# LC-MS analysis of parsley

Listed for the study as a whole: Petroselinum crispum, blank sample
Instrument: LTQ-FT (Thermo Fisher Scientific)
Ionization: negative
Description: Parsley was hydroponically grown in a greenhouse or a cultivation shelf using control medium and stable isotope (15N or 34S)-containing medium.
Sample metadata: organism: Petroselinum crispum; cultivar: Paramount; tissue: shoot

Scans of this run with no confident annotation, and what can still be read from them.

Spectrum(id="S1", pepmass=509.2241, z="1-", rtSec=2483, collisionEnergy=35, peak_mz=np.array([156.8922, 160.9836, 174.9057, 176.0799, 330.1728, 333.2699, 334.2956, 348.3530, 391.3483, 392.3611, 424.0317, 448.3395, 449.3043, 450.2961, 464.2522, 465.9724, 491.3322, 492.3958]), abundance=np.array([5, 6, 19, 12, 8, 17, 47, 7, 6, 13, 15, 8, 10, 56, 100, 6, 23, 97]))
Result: The ion is C22H37O13-. This scan alone may not settle the call. Some main peaks are unassigned, so the spectrum may be mixed.

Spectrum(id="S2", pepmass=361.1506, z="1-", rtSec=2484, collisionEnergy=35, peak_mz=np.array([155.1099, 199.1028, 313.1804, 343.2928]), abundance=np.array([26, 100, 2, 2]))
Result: C16H25O9-; most likely C16H26O9 as [M-H]-. No structure assigned.

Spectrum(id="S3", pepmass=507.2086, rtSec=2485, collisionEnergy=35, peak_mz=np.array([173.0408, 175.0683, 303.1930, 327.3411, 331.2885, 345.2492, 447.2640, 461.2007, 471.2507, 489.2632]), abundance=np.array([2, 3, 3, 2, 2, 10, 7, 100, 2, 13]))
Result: Best ion formula, uncertain: C22H35O13-. This scan alone may not settle the call.

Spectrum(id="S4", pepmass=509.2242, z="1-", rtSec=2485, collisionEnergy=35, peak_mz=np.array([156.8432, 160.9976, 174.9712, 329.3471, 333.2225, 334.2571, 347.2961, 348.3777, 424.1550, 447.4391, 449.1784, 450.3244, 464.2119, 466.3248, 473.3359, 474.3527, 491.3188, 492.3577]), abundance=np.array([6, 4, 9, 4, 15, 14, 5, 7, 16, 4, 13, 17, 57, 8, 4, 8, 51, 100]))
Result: The ion is C22H37O13-. This scan alone may not settle the call. Some main peaks are unassigned, so the spectrum may be mixed.

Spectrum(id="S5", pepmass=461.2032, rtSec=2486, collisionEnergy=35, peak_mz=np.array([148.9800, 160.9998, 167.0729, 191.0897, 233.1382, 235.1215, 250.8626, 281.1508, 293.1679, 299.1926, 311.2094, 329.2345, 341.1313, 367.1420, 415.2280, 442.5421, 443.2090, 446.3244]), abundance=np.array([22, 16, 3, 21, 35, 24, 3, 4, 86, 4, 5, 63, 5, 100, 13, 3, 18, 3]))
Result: Best ion formula, uncertain: C21H33O11-. Another ion of the same compound would help confirm this. Some main peaks are unassigned, so the spectrum may be mixed.

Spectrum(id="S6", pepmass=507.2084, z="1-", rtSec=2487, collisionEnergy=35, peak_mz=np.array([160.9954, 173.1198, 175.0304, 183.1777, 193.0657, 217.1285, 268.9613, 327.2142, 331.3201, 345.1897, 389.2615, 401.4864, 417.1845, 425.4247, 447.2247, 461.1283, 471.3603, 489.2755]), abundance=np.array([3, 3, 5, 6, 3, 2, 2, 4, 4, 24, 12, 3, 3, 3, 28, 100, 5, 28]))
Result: Best ion formula, uncertain: C22H35O13-. This scan alone may not settle the call. Some main peaks are unassigned, so the spectrum may be mixed.

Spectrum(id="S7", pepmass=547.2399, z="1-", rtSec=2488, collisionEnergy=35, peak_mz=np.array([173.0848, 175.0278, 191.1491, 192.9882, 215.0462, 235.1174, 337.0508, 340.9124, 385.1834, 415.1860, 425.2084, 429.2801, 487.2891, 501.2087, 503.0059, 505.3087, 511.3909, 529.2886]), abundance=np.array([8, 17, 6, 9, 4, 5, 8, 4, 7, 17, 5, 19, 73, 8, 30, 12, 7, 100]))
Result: Best ion formula, uncertain: C25H39O13-. This scan alone may not settle the call. Some main peaks are unassigned, so the spectrum may be mixed.

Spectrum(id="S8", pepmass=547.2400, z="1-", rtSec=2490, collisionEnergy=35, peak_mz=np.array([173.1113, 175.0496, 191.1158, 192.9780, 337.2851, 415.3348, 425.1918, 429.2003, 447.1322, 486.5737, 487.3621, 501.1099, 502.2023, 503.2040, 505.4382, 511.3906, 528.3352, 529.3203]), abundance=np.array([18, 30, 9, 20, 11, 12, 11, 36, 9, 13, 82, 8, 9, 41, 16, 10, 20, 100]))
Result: Best ion formula, uncertain: C25H39O13-. This scan alone may not settle the call. Some main peaks are unassigned, so the spectrum may be mixed.

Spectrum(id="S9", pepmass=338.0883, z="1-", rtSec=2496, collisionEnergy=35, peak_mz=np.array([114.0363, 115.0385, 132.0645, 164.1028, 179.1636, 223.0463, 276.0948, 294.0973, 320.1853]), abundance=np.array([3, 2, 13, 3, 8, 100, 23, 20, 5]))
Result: Tentative formulas, best first: C15H16NO8- (score 0.89, explains 42%). If right, neutral C15H17NO8, [M-H]-. If C15H16NO8-: fragment formulas: 294.0973 C14H16NO6-, 223.0463 C7H11O8-. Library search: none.

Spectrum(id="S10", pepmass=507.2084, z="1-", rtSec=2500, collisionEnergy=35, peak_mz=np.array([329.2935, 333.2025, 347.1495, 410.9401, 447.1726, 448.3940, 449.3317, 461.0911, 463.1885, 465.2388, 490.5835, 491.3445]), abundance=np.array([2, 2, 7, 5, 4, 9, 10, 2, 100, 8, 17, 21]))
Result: Best ion formula, uncertain: C22H35O13-. This scan alone may not settle the call. Some main peaks are unassigned, so the spectrum may be mixed.

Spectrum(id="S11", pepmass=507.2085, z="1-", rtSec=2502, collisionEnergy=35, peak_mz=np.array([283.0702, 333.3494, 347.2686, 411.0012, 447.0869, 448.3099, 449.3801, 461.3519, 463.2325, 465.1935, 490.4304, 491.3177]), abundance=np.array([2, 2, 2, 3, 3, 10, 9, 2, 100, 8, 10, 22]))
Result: Best ion formula, uncertain: C22H35O13-. This scan alone may not settle the call. Some main peaks are unassigned, so the spectrum may be mixed.

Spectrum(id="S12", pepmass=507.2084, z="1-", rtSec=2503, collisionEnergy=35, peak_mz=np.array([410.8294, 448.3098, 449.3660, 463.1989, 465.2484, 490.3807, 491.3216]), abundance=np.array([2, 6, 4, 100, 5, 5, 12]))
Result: Best ion formula, uncertain: C22H35O13-. This scan alone may not settle the call. Some main peaks are unassigned, so the spectrum may be mixed.

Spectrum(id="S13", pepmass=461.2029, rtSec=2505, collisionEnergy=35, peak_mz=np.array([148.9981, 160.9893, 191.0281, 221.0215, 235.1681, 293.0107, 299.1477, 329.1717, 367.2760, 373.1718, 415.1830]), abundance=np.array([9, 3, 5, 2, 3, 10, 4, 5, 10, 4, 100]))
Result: Best ion formula, uncertain: C21H33O11-. Another ion of the same compound would help confirm this. Some main peaks are unassigned, so the spectrum may be mixed. The spectrum may be mixed.

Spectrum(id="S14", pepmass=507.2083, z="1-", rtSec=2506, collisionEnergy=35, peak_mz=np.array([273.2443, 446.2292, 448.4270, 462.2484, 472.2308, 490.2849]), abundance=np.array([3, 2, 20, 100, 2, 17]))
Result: Best ion formula, uncertain: C22H35O13-. This scan alone may not settle the call. Some main peaks are unassigned, so the spectrum may be mixed.

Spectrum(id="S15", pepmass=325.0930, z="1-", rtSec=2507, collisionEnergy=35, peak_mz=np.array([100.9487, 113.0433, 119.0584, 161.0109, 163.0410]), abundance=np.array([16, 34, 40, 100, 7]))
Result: Best ion formula, uncertain: C15H17O8-. This scan alone may not settle the call. Some main peaks are unassigned, so the spectrum may be mixed.

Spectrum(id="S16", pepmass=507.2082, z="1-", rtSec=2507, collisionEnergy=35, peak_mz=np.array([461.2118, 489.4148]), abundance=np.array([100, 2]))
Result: Best ion formula, uncertain: C22H35O13-. This scan alone may not settle the call. Some main peaks are unassigned, so the spectrum may be mixed.

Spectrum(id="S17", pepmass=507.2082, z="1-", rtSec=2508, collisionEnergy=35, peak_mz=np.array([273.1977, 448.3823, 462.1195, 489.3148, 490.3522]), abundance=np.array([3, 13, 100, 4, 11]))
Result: Best ion formula, uncertain: C22H35O13-. This scan alone may not settle the call. Some main peaks are unassigned, so the spectrum may be mixed.

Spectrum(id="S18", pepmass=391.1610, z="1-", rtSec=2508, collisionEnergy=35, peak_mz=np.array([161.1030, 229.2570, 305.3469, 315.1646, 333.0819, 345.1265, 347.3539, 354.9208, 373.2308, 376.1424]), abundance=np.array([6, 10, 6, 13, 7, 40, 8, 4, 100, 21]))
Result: Best ion formula, uncertain: C17H27O10-. Another ion of the same compound would help confirm this. Some main peaks are unassigned, so the spectrum may be mixed.

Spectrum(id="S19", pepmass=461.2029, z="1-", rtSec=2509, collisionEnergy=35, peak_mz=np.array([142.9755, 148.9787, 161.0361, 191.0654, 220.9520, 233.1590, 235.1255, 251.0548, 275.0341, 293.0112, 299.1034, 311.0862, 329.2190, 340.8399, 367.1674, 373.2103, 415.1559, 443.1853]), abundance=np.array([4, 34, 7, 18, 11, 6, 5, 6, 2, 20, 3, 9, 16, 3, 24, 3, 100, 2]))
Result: Best ion formula, uncertain: C21H33O11-. Another ion of the same compound would help confirm this. Some main peaks are unassigned, so the spectrum may be mixed.

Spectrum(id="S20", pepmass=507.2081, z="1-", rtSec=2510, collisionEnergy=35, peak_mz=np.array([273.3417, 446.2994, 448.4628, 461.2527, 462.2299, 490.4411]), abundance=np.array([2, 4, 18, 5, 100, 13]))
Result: Best ion formula, uncertain: C22H35O13-. This scan alone may not settle the call. Some main peaks are unassigned, so the spectrum may be mixed.

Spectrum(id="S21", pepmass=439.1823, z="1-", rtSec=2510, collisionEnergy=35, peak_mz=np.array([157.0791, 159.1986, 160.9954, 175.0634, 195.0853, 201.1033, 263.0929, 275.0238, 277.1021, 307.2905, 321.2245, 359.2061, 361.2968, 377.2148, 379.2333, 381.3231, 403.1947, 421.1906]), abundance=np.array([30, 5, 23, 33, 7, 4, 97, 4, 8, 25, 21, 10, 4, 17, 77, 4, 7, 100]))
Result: The ion is C18H31O12-. This scan alone may not settle the call. Some main peaks are unassigned, so the spectrum may be mixed.

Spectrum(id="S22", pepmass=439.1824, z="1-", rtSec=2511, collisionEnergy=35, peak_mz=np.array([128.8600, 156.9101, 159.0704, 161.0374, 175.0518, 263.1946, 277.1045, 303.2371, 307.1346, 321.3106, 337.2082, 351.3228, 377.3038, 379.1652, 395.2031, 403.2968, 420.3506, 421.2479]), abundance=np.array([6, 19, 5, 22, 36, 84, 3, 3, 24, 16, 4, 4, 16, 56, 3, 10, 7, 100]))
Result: The ion is C18H31O12-. This scan alone may not settle the call. Some main peaks are unassigned, so the spectrum may be mixed.

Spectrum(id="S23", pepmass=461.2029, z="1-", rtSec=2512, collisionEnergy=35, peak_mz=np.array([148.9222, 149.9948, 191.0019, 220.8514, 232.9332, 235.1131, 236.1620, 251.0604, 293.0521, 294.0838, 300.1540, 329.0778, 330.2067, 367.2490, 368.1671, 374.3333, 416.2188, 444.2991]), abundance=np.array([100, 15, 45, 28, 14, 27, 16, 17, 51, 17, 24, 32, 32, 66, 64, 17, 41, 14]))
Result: Best ion formula, uncertain: C21H33O11-. Another ion of the same compound would help confirm this. Some main peaks are unassigned, so the spectrum may be mixed.

Spectrum(id="S24", pepmass=345.1557, z="1-", rtSec=2512, collisionEnergy=35, peak_mz=np.array([100.9994, 112.9468, 147.0274, 158.9635, 161.0098, 183.1027, 195.0046, 199.1595, 245.0940, 300.1920, 301.2248, 327.0153]), abundance=np.array([4, 8, 6, 3, 50, 100, 2, 2, 3, 7, 6, 5]), ann=["", "", "", "", "C5H5O6-", "C10H15O3-", "", "", "", "", "", ""])
Result: C16H25O8-; most likely C16H26O8 as [M-H]-. No structure assigned. This scan alone may not settle the call. Estimated probability 0.90.

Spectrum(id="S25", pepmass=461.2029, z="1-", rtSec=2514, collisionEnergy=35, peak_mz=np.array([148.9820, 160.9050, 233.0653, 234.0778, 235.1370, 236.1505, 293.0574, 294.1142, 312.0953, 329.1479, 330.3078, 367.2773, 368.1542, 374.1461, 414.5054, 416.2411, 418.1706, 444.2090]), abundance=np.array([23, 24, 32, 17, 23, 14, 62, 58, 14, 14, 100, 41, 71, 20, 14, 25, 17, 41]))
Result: Best ion formula, uncertain: C21H33O11-. Another ion of the same compound would help confirm this. Some main peaks are unassigned, so the spectrum may be mixed.
